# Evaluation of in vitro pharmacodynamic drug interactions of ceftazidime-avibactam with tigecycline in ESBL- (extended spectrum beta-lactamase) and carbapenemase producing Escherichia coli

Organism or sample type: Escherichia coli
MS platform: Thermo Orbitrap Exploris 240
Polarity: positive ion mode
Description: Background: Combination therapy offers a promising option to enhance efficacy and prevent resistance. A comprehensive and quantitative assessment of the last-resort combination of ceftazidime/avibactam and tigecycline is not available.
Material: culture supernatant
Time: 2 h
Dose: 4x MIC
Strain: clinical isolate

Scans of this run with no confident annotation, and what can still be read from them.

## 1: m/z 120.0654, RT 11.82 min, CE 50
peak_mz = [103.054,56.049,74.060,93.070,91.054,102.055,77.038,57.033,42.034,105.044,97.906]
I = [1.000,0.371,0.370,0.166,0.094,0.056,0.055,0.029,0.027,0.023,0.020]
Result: Ion formula C4H10NO3+; adduct and structure open.

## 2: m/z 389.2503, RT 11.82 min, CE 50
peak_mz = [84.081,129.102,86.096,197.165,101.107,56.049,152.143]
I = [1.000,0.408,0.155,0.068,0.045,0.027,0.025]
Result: [M+H]+ of C16H32N6O5; a weak lead is Ile-Thr-Arg, CCC(C)C(N)C(=O)NC(C(=O)NC(CCCN=C(N)N)C(=O)O)C(C)O or something close to it. This scan alone may not settle the call. The spectrum may be mixed.
Peak formulas, by exact mass: m/z 84.081 C5H10N+; m/z 86.096 C5H12N+; m/z 101.107 C5H13N2+; m/z 129.102 C6H13N2O+; m/z 197.165 C11H21N2O+
Structure candidates for C16H32N6O5 [M+H]+, most likely first: Ile-Thr-Arg, CCC(C)C(N)C(=O)NC(C(=O)NC(CCCN=C(N)N)C(=O)O)C(C)O (0.30); leucylthreonylarginine, CC(C)CC(N)C(=O)NC(C(=O)NC(CCCN=C(N)N)C(=O)O)C(C)O (0.03); something else (0.67)

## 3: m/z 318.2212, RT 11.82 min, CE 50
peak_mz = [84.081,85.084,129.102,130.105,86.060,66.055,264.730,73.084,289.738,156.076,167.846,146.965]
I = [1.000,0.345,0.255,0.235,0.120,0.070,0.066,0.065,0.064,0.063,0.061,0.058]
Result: C14H29N4O4+; most likely C14H28N4O4 as [M+H]+. No structure assigned. The selected precursor is its M+1 isotope peak.

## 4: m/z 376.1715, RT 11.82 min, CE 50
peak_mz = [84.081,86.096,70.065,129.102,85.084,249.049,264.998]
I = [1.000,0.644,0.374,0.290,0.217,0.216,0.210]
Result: C15H26N3O8+; most likely C15H25N3O8 as [M+H]+. No structure assigned. This scan alone may not settle the call.
Peak formulas, by exact mass: m/z 70.065 C4H8N+; m/z 84.081 C5H10N+; m/z 86.096 C5H12N+; m/z 129.102 C6H13N2O+

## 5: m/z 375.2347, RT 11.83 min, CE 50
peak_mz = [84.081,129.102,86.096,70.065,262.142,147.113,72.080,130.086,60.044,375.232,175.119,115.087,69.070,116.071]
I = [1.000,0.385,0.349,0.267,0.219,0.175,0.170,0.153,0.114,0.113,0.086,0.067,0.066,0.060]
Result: C15H31N6O5+; most likely C15H30N6O5 as [M+H]+. No structure assigned. The spectrum may be mixed.
Peak formulas, by exact mass: m/z 60.044 C2H6NO+; m/z 69.070 C5H9+; m/z 70.065 C4H8N+; m/z 72.080 C4H10N+; m/z 84.081 C5H10N+; m/z 86.096 C5H12N+; m/z 115.087 C5H11N2O+; m/z 116.071 C5H10NO2+; m/z 129.102 C6H13N2O+; m/z 130.086 C6H12NO2+; m/z 147.113 C6H15N2O2+; m/z 175.119 C6H15N4O2+; m/z 262.142 C13H18N4O2+•; m/z 375.232 C15H31N6O5+ (precursor)

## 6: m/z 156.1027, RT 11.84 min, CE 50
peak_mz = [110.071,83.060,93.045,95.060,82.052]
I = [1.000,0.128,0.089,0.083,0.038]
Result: Unassigned. The spectrum may be mixed.

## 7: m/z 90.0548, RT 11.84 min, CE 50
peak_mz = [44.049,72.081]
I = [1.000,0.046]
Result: C3H8NO2+; most likely C3H7NO2 as [M+H]+. No structure assigned.
Peak formulas, by exact mass: m/z 44.049 C2H6N+ (CH2O2 lost)
Structure candidates for C3H7NO2 [M+H]+, most likely first: Alanine, CC(N)C(=O)O (0.34); Sarcosine, CNCC(=O)O (0.04); beta-Alanine, NCCC(=O)O (0.03); something else (0.59)

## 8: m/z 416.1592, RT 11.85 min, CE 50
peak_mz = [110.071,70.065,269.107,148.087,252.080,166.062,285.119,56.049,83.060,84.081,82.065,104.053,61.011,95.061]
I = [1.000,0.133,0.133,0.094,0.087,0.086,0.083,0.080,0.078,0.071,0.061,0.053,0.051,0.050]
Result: [M+H]+ of C16H25N5O6S; a weak lead is CSCCC(N)C(=O)NC(Cc1cnc[nH]1)C(=O)NC(CCC(=O)O)C(=O)O or something close to it.
Peak formulas, by exact mass: m/z 56.049 C3H6N+; m/z 61.011 C2H5S+; m/z 70.065 C4H8N+; m/z 82.065 C5H8N+; m/z 83.060 C4H7N2+; m/z 84.081 C5H10N+; m/z 95.061 C5H7N2+; m/z 104.053 C4H10NS+; m/z 110.071 C5H8N3+; m/z 148.087 C8H10N3+; m/z 252.080 C11H14N3O2S+; m/z 269.107 C13H19NO3S+•; m/z 285.119 C11H17N4O5+
Structure candidates for C16H25N5O6S [M+H]+, most likely first: CSCCC(N)C(=O)NC(Cc1cnc[nH]1)C(=O)NC(CCC(=O)O)C(=O)O (0.63); something else (0.37)

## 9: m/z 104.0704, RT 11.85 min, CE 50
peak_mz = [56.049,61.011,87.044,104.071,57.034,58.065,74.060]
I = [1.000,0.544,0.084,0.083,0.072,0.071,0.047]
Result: C4H10NO2+; most likely C4H9NO2 as [M+H]+. No structure assigned.
Peak formulas, by exact mass: m/z 56.049 C3H6N+ (CH4O2 lost); m/z 57.034 C3H5O+ (CH5NO lost); m/z 58.065 C3H8N+ (CH2O2 lost); m/z 74.060 C3H8NO+ (CH2O lost); m/z 87.044 C4H7O2+ (NH3 lost); m/z 104.071 C4H10NO2+ (precursor)
Structure candidates for C4H9NO2 [M+H]+, most likely first: (3-aminooxetan-3-yl)methanol, NC1(CO)COC1 (0.11); something else (0.89)

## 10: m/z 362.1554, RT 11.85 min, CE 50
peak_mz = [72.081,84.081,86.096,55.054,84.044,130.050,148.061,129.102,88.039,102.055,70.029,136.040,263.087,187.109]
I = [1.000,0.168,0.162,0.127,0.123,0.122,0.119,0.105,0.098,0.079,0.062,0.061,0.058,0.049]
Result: [M+H]+ of C14H23N3O8; a weak lead is Val-Asp-Glu, CC(C)C(N)C(=O)NC(CC(=O)O)C(=O)NC(CCC(=O)O)C(=O)O or something close to it.
Peak formulas, by exact mass: m/z 55.054 C4H7+; m/z 70.029 C3H4NO+; m/z 72.081 C4H10N+; m/z 84.044 C4H6NO+; m/z 84.081 C5H10N+; m/z 86.096 C5H12N+; m/z 88.039 C3H6NO2+; m/z 102.055 C4H8NO2+; m/z 129.102 C6H13N2O+; m/z 130.050 C5H8NO3+; m/z 136.040 C7H6NO2+; m/z 148.061 C5H10NO4+; m/z 263.087 C9H15N2O7+ (C5H9NO lost)
Structure candidates for C14H23N3O8 [M+H]+, most likely first: Val-Asp-Glu, CC(C)C(N)C(=O)NC(CC(=O)O)C(=O)NC(CCC(=O)O)C(=O)O (0.63); something else (0.37)

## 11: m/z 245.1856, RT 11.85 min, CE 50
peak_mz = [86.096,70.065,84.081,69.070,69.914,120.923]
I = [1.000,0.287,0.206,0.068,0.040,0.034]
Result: [M+H]+ of C12H24N2O3; a weak lead is H-Leu-Ile-OH, CCC(C)C(NC(=O)C(N)CC(C)C)C(=O)O or something close to it. Class: Carboxylic acids and derivatives.
Peak formulas, by exact mass: m/z 69.070 C5H9+; m/z 70.065 C4H8N+; m/z 84.081 C5H10N+; m/z 86.096 C5H12N+

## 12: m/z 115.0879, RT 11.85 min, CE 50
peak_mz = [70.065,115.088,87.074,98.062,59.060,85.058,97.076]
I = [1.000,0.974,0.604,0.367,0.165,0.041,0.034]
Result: Precursor loses NH3 to 98.062. Fragments with one fitting formula: 70.065 C4H8N+. Commonly read as 70.065 (proline immonium), though other structures fit.

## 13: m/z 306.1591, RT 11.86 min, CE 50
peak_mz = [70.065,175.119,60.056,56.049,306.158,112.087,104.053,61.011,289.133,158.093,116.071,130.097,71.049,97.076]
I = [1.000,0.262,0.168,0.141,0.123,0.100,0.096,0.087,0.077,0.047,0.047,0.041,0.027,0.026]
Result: [M+H]+ of C11H23N5O3S; a weak lead is methionylarginine, CSCCC(N)C(=O)NC(CCCNC(=N)N)C(=O)O or something close to it.
Peak formulas, by exact mass: m/z 56.049 C3H6N+; m/z 61.011 C2H5S+; m/z 70.065 C4H8N+; m/z 104.053 C4H10NS+; m/z 112.087 C5H10N3+; m/z 116.071 C5H10NO2+; m/z 130.097 C5H12N3O+; m/z 158.093 C6H12N3O2+; m/z 175.119 C6H15N4O2+; m/z 289.133 C11H21N4O3S+ (NH3 lost); m/z 306.158 C11H24N5O3S+ (precursor)
Structure candidates for C11H23N5O3S [M+H]+, most likely first: methionylarginine, CSCCC(N)C(=O)NC(CCCNC(=N)N)C(=O)O (0.20); Arginylmethionine, CSCCC(NC(=O)C(N)CCCNC(=N)N)C(=O)O (0.10); something else (0.70)

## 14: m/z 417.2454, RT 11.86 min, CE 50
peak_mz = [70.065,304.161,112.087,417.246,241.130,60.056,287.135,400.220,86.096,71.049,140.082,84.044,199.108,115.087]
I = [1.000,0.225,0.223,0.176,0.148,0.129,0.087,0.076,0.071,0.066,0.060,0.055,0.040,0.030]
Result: [M+H]+ of C17H32N6O6; a weak lead is Arg-Glu-Ile, CCC(C)C(NC(=O)C(CCC(=O)O)NC(=O)C(N)CCCN=C(N)N)C(=O)O or something close to it. Class: Polypeptides.
Peak formulas, by exact mass: m/z 70.065 C4H8N+; m/z 71.049 C4H7O+; m/z 84.044 C4H6NO+; m/z 86.096 C5H12N+; m/z 112.087 C5H10N3+; m/z 140.082 C6H10N3O+; m/z 241.130 C10H17N4O3+; m/z 287.135 C11H19N4O5+; m/z 304.161 C11H22N5O5+; m/z 417.246 C17H33N6O6+ (precursor)
Structure candidates for C17H32N6O6 [M+H]+, most likely first: Arg-Glu-Ile, CCC(C)C(NC(=O)C(CCC(=O)O)NC(=O)C(N)CCCN=C(N)N)C(=O)O (0.18); Arg-Glu-Leu, CC(C)CC(NC(=O)C(CCC(=O)O)NC(=O)C(N)CCCN=C(N)N)C(=O)O (0.11); something else (0.71)

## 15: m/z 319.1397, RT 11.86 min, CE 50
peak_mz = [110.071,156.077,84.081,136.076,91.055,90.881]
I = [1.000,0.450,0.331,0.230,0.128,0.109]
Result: Likely YH dipeptide, NC(Cc1ccc(O)cc1)C(=O)NC(Cc1cnc[nH]1)C(=O)O or a close isomer (C15H18N4O4, [M+H]+).
Peak formulas, by exact mass: m/z 84.081 C5H10N+; m/z 91.055 C7H7+; m/z 110.071 C5H8N3+; m/z 136.076 C8H10NO+; m/z 156.077 C6H10N3O2+
Structure candidates for C15H18N4O4 [M+H]+, most likely first: YH dipeptide, NC(Cc1ccc(O)cc1)C(=O)NC(Cc1cnc[nH]1)C(=O)O (0.75); something else (0.25)
